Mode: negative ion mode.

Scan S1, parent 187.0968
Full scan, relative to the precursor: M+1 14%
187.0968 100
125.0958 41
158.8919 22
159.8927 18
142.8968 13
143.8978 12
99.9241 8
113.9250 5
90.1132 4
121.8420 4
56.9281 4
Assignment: Reads as inorganic or metal-containing ion. A better scan would help confirm this. Confidence 0.78. Retention time: 16.4 min. Energy setting: 21.5.

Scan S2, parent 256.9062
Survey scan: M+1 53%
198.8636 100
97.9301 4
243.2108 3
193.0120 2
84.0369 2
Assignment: Reads as inorganic or metal-containing ion. Confidence 0.65. Retention time: 16.4 min. Energy setting: 21.5.

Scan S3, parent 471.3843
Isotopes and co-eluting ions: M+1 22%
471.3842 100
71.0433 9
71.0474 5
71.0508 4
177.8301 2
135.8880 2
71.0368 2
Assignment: Tentative composition C31H51O3-. A better scan would help confirm this. Retention time: 16.4 min. Energy setting: 21.5.

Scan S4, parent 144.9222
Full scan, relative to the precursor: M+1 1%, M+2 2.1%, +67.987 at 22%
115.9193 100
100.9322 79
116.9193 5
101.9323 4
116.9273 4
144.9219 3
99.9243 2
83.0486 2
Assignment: Reads as inorganic or metal-containing ion. Confidence 0.80. Retention time: 16.4 min. Energy setting: 21.5.

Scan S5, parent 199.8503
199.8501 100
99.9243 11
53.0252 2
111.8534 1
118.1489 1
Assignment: Reads as inorganic or metal-containing ion. Confidence 0.65. Retention time: 16.5 min. Energy setting: 21.5.

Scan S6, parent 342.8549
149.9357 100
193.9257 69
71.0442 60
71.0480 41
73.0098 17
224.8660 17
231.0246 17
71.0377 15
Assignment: Reads as inorganic or metal-containing ion. Confidence 0.80. Retention time: 16.5 min. Energy setting: 21.5.

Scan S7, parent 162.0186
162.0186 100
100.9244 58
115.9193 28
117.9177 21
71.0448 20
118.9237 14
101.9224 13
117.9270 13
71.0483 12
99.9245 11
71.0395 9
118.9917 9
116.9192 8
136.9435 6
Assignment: Reads as inorganic or metal-containing ion. Confidence 0.80. The spectrum may be mixed. Retention time: 16.5 min. Energy setting: 21.5.

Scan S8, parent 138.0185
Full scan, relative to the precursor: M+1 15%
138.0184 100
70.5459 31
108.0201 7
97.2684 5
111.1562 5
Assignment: Reads as inorganic or metal-containing ion. A better scan would help confirm this. Confidence 0.78. Retention time: 16.4 min. Energy setting: 21.5.

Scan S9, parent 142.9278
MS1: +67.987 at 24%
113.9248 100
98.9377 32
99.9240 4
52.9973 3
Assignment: Reads as inorganic or metal-containing ion. Confidence 0.80. Retention time: 16.4 min. Energy setting: 21.5.

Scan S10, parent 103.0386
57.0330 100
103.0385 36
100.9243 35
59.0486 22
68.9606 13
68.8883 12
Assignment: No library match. No formula scored well. Losses from the precursor: CH2O2 to 57.0330. The spectrum may be mixed. Retention time: 16.6 min. Energy setting: 21.5.

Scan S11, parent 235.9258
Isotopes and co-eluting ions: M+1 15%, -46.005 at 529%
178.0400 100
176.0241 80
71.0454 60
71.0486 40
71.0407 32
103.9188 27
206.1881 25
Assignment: Reads as inorganic or metal-containing ion. A better scan would help confirm this. Confidence 0.78. Retention time: 16.4 min. Energy setting: 21.5.

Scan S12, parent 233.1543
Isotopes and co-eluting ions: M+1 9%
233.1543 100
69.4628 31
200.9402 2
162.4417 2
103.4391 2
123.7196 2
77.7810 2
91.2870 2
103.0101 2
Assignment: Reads as inorganic or metal-containing ion. A better scan would help confirm this. Confidence 0.78. Retention time: 16.5 min. Energy setting: 21.5.

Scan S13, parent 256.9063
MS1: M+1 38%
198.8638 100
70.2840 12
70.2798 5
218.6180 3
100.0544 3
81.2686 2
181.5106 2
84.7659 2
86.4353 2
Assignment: Reads as inorganic or metal-containing ion. A better scan would help confirm this. Confidence 0.78. Retention time: 16.5 min. Energy setting: 21.5.

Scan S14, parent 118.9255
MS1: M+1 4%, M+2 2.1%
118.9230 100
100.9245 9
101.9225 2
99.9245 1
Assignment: Reads as inorganic or metal-containing ion. Confidence 0.80. Retention time: 16.5 min. Energy setting: 21.5.

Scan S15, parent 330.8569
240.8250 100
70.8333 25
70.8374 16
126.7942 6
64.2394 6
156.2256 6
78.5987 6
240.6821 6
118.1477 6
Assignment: Reads as inorganic or metal-containing ion. A better scan would help confirm this. Confidence 0.78. Retention time: 16.5 min. Energy setting: 21.5.

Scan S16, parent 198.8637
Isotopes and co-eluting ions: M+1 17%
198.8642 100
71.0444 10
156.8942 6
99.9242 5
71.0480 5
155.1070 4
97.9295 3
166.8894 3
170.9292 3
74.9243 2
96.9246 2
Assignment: Reads as inorganic or metal-containing ion. A better scan would help confirm this. Confidence 0.78. Retention time: 16.5 min. Energy setting: 21.5.

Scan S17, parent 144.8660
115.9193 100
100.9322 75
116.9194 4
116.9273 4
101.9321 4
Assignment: Reads as inorganic or metal-containing ion. Confidence 0.80. The spectrum may be mixed. Retention time: 16.4 min. Energy setting: 21.5.

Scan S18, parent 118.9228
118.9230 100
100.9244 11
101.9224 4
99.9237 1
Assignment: Reads as inorganic or metal-containing ion. Confidence 0.80. Retention time: 16.5 min. Energy setting: 21.5.

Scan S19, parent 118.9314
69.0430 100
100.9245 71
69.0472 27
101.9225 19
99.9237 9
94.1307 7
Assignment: Reads as inorganic or metal-containing ion. A better scan would help confirm this. Confidence 0.78. The spectrum may be mixed. Retention time: 16.4 min. Energy setting: 21.5.

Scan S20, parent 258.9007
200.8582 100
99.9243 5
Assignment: Reads as inorganic or metal-containing ion. A better scan would help confirm this. Confidence 0.78. Retention time: 16.5 min. Energy setting: 21.5.

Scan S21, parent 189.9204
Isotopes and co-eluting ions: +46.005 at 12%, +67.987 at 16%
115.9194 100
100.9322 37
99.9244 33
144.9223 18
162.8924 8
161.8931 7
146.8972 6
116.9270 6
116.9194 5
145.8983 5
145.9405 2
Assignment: Reads as inorganic or metal-containing ion. Confidence 0.80. Retention time: 16.4 min. Energy setting: 21.5.

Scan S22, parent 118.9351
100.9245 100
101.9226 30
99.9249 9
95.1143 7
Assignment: Reads as inorganic or metal-containing ion. A better scan would help confirm this. Confidence 0.78. The spectrum may be mixed. Retention time: 16.5 min. Energy setting: 21.5.

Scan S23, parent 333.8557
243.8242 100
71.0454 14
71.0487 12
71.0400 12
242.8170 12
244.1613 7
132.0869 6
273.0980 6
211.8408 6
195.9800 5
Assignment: Reads as inorganic or metal-containing ion. Confidence 0.80. Retention time: 16.6 min. Energy setting: 21.5.

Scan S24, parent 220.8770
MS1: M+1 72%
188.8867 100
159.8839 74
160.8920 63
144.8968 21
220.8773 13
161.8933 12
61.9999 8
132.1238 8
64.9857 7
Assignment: Reads as inorganic or metal-containing ion. Confidence 0.80. Retention time: 16.4 min. Energy setting: 21.5.

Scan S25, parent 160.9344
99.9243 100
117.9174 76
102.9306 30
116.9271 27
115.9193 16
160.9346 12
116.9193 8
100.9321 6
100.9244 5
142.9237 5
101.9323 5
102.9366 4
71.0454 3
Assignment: Reads as inorganic or metal-containing ion. Confidence 0.80. The spectrum may be mixed. Retention time: 16.4 min. Energy setting: 21.5.

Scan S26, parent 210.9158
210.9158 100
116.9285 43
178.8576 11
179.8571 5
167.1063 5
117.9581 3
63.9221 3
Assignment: Reads as inorganic or metal-containing ion. Confidence 0.80. Retention time: 16.5 min. Energy setting: 21.5.

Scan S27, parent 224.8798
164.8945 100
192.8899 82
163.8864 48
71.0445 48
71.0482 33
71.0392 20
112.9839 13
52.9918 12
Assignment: Reads as inorganic or metal-containing ion. Confidence 0.80. Retention time: 16.4 min. Energy setting: 21.5.

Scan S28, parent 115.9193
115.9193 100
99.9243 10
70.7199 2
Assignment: Reads as inorganic or metal-containing ion. A better scan would help confirm this. Confidence 0.78. Retention time: 16.5 min. Energy setting: 21.5.

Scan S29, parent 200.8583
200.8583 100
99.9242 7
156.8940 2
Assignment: Reads as inorganic or metal-containing ion. A better scan would help confirm this. Confidence 0.78. Retention time: 16.4 min. Energy setting: 21.5.

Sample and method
Organism: Solanum lycopersicum
Acquired on: Thermo Q Exactive Plus Orbitrap
Preparation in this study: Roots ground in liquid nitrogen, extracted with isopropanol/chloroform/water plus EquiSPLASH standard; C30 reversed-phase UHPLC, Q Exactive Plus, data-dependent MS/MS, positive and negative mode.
Method: C30 reversed phase, negative mode
Treatment: control (no waterlogging)
Strain: Moneymaker
Extract: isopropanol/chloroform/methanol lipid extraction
Material: roots
Study: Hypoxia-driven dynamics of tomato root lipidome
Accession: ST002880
